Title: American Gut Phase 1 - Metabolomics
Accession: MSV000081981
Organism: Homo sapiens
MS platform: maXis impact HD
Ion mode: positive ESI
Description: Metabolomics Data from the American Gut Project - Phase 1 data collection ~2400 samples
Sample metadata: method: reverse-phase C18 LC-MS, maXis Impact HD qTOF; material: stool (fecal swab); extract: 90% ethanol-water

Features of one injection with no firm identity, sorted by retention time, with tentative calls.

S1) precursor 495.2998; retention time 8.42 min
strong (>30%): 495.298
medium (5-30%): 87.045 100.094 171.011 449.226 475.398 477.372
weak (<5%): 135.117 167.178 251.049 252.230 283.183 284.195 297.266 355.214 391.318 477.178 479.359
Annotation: The ion is C29H45NaO3P+. This ion alone may not settle the call.

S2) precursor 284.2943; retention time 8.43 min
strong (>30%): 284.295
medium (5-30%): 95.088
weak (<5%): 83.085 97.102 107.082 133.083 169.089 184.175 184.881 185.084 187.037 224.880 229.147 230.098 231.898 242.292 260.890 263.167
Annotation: Best ion formula, uncertain: C18H38NO+.

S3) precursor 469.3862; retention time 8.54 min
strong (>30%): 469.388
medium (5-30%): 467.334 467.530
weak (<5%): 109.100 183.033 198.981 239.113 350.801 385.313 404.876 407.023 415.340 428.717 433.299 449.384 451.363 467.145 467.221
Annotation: Best ion formula, uncertain: C26H54NaO5+. This ion alone may not settle the call.

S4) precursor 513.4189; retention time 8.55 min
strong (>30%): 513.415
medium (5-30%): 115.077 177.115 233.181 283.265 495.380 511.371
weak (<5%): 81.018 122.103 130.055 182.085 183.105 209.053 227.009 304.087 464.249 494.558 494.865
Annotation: No confident match or formula.

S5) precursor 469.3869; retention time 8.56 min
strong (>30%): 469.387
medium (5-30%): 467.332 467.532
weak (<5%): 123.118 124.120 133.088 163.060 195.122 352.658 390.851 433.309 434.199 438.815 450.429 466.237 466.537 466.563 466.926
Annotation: The ion is C26H54NaO5+. This ion alone may not settle the call.

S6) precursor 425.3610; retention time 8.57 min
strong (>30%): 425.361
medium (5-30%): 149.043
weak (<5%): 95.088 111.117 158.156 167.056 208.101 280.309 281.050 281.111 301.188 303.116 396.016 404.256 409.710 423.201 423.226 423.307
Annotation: Best ion formula, uncertain: C26H49O4+. A better scan would help confirm this.

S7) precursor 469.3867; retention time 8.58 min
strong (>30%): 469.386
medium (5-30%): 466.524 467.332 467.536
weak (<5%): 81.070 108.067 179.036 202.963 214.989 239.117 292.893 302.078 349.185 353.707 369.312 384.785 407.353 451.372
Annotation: Best ion formula, uncertain: C26H54NaO5+. This ion alone may not settle the call.

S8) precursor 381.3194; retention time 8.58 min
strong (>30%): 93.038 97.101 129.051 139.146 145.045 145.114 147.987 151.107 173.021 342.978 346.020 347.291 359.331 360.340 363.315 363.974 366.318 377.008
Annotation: Fragments with one fitting formula: 151.107 C5H15N2O3+, 97.101 C7H13+.

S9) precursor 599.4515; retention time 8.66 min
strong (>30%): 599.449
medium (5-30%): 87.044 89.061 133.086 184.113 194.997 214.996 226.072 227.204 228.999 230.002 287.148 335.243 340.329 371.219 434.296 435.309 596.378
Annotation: Best ion formula, uncertain: C32H64NaO8+. This ion alone may not settle the call.

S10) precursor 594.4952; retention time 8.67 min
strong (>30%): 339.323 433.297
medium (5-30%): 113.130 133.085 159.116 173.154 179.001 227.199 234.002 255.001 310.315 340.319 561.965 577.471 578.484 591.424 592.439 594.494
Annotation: Best ion formula, uncertain: C32H68NO8+. A better scan would help confirm this. Some main peaks are unassigned, so the spectrum may be mixed.

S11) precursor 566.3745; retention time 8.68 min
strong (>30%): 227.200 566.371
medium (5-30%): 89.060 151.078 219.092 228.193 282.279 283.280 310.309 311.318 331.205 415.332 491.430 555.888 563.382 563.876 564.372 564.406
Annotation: Fragments with one fitting formula: 89.060 C4H9O2+. Commonly read as 89.060 (polyethylene glycol unit), though other structures fit.

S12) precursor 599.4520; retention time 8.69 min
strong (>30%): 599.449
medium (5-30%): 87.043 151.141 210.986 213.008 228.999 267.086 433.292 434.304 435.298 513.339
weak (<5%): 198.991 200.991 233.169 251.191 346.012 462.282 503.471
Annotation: Best ion formula, uncertain: C32H64NaO8+. This ion alone may not settle the call.

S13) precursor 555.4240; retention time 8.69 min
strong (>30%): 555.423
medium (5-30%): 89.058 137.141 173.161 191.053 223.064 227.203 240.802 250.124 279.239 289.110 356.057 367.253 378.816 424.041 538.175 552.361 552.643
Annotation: The ion is C30H60NaO7+. A better scan would help confirm this.

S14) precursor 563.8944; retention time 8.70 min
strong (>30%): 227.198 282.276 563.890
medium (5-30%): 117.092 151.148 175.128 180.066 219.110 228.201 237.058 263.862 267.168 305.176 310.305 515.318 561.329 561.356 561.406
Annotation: Fragments with one fitting formula: 151.148 C11H19+, 117.092 C6H13O2+.

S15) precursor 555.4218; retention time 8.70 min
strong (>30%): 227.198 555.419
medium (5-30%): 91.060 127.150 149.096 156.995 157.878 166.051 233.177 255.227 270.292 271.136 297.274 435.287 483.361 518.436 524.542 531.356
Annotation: The ion is C30H60NaO7+. A better scan would help confirm this.

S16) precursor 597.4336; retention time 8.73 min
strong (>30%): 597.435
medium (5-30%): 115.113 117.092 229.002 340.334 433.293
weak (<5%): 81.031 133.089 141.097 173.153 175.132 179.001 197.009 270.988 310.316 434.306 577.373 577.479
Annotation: Best ion formula, uncertain: C32H62NaO8+. This ion alone may not settle the call.

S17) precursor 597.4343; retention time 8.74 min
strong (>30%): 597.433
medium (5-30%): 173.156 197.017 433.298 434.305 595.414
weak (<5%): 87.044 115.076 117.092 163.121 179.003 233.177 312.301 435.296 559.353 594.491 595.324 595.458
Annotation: Best ion formula, uncertain: C32H62NaO8+. This ion alone may not settle the call.

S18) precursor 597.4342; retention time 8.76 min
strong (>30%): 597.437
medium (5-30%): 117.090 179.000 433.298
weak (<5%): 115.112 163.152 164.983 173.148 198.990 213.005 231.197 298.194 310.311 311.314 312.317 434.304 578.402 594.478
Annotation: Best ion formula, uncertain: C32H62NaO8+. This ion alone may not settle the call.

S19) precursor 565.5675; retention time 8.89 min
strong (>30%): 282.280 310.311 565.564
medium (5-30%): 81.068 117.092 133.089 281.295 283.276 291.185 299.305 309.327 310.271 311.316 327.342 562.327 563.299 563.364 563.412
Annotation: Best ion formula, uncertain: C36H73N2O2+. Estimated probability 0.77.
Annotated peaks: 281.295 = C18H37N2+; 282.280 = C18H36NO+; 299.305 = C18H39N2O+; 309.327 = C20H41N2+; 310.311 = C20H40NO+; 565.564 = precursor
Chance of each structure for C36H72N2O2 [M+H]+: N-[2-(hexadecanoylamino)ethyl]octadecanamide, CCCCCCCCCCCCCCCCCC(=O)NCCNC(=O)CCCCCCCCCCCCCCC: 29%; N-[4-(hexadecanoylamino)butyl]hexadecanamide, CCCCCCCCCCCCCCCC(=O)NCCCCNC(=O)CCCCCCCCCCCCCCC: 12%; something else: 59%

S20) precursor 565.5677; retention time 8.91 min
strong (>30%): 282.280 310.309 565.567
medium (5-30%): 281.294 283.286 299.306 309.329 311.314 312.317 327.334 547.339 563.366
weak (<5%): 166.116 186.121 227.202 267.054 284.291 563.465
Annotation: [M+H]+ of C36H72N2O2; probably N-[2-(hexadecanoylamino)ethyl]octadecanamide, CCCCCCCCCCCCCCCCCC(=O)NCCNC(=O)CCCCCCCCCCCCCCC or a near isomer. Class: Fatty Acyls. A better scan would help confirm this. Estimated probability 0.74.
Annotated peaks: 281.294 = C18H37N2+; 282.280 = C18H36NO+; 299.306 = C18H39N2O+; 310.309 = C20H40NO+; 327.334 = C20H43N2O+; 565.567 = precursor
Chance of each structure for C36H72N2O2 [M+H]+: N-[2-(hexadecanoylamino)ethyl]octadecanamide, CCCCCCCCCCCCCCCCCC(=O)NCCNC(=O)CCCCCCCCCCCCCCC: 74%; something else: 26%

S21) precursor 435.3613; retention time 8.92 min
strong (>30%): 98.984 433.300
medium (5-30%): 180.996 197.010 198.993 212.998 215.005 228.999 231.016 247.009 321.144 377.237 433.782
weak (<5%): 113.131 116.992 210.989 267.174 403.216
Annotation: Best ion formula, uncertain: C24H52O4P+. Class: Organic phosphoric acids and derivatives. Estimated probability 0.76.
Annotated peaks: 98.984 = H4O4P+
Chance of each structure for C24H51O4P [M+H]+: Tris(2-ethylhexyl)phosphate, CCCCC(CC)COP(=O)(OCC(CC)CCCC)OCC(CC)CCCC: 25%; something else: 75%

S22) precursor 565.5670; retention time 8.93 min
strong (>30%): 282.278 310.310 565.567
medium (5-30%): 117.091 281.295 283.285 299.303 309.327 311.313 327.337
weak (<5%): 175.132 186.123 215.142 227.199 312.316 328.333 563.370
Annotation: [M+H]+ of C36H72N2O2; probably N-[2-(hexadecanoylamino)ethyl]octadecanamide, CCCCCCCCCCCCCCCCCC(=O)NCCNC(=O)CCCCCCCCCCCCCCC or a near isomer. Estimated probability 0.72.
Annotated peaks: 117.091 = C6H13O2+; 281.295 = C18H37N2+; 282.278 = C18H36NO+; 309.327 = C20H41N2+; 310.310 = C20H40NO+; 327.337 = C20H43N2O+; 565.567 = precursor
Chance of each structure for C36H72N2O2 [M+H]+: N-[2-(hexadecanoylamino)ethyl]octadecanamide, CCCCCCCCCCCCCCCCCC(=O)NCCNC(=O)CCCCCCCCCCCCCCC: 72%; something else: 28%

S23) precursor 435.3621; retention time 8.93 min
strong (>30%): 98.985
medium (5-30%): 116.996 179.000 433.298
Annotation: [M+H]+ of C24H51O4P; best candidate, uncertain: Tris(2-ethylhexyl)phosphate, CCCCC(CC)COP(=O)(OCC(CC)CCCC)OCC(CC)CCCC. Class: Organic phosphoric acids and derivatives. Estimated probability 0.63.
Annotated peaks: 98.985 = H4O4P+
Chance of each structure for C24H51O4P [M+H]+: Tris(2-ethylhexyl)phosphate, CCCCC(CC)COP(=O)(OCC(CC)CCCC)OCC(CC)CCCC: 63%; dodecyl dihexyl phosphate, CCCCCCCCCCCCOP(=O)(OCCCCCC)OCCCCCC: 8%; trioctyl phosphate, CCCCCCCCOP(=O)(OCCCCCCCC)OCCCCCCCC: 6%; didodecyl hydrogen phosphate, CCCCCCCCCCCCOP(=O)(O)OCCCCCCCCCCCC: 3%; something else: 20%

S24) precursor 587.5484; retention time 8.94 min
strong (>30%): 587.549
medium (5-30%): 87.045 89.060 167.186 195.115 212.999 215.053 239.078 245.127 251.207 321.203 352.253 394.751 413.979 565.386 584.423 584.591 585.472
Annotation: Best ion formula, uncertain: C36H72N2NaO2+. This ion alone may not settle the call.

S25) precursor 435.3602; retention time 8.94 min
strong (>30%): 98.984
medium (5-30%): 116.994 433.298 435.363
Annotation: [M+H]+ of C24H51O4P; best candidate, uncertain: Tris(2-ethylhexyl)phosphate, CCCCC(CC)COP(=O)(OCC(CC)CCCC)OCC(CC)CCCC. Class: Organic phosphoric acids and derivatives. Estimated probability 0.64.
Annotated peaks: 98.984 = H4O4P+; 435.363 = precursor
Chance of each structure for C24H51O4P [M+H]+: Tris(2-ethylhexyl)phosphate, CCCCC(CC)COP(=O)(OCC(CC)CCCC)OCC(CC)CCCC: 64%; dodecyl dihexyl phosphate, CCCCCCCCCCCCOP(=O)(OCCCCCC)OCCCCCC: 5%; something else: 31%
